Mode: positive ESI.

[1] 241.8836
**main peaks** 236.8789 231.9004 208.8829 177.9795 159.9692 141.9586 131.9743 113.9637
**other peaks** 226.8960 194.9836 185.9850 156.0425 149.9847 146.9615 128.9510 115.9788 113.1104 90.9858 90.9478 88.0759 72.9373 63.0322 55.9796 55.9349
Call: Likely inorganic or metal-containing ion. Estimated probability 0.65. Eluted at 10.2 min.

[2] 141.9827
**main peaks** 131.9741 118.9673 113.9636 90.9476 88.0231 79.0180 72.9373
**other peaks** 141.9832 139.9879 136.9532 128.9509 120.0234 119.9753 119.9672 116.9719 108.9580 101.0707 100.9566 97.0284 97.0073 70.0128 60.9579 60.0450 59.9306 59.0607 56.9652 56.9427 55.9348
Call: Unknown. Eluted at 10.0 min.

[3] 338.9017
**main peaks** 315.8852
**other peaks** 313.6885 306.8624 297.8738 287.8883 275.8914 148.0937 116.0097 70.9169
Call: Likely inorganic or metal-containing ion. Estimated probability 0.80. Eluted at 10.0 min.

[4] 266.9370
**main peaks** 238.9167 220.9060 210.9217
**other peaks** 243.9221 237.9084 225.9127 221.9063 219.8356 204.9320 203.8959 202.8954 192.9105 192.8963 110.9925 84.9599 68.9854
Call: Likely inorganic or metal-containing ion. Estimated probability 0.80. Eluted at 10.0 min.

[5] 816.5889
**main peaks** 184.0732 86.0964 [C5H12N+]
**other peaks** 758.5339 757.5203 743.5049 633.5336 506.3594 379.0297 341.3043 294.8631 229.1610 186.0775 185.0768 146.9817 [C2H5NaO4P+] 124.9998 104.1073 97.1010 85.1013 83.1092 83.0856 81.0697 71.0732 69.0702 [C5H9+] 60.0811 57.0703
Call: Ion formula probably C46H84NNaO7P+. Estimated probability 0.57. Eluted at 10.6 min.

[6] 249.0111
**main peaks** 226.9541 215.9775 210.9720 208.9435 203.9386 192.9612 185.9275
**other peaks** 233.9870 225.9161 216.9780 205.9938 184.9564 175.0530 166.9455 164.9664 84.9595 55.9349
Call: Likely inorganic or metal-containing ion. Estimated probability 0.80. Eluted at 10.1 min.

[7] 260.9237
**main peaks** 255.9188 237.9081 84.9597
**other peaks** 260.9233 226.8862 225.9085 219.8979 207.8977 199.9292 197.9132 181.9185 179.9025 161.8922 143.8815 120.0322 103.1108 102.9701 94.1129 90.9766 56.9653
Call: Likely inorganic or metal-containing ion. Estimated probability 0.80. Eluted at 10.1 min.

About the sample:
Instrument: Q Exactive
Study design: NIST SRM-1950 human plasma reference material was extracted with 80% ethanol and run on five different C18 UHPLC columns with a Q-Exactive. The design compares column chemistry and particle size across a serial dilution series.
Method: Luna 1.6 um C18 PS
Run type: blank
Data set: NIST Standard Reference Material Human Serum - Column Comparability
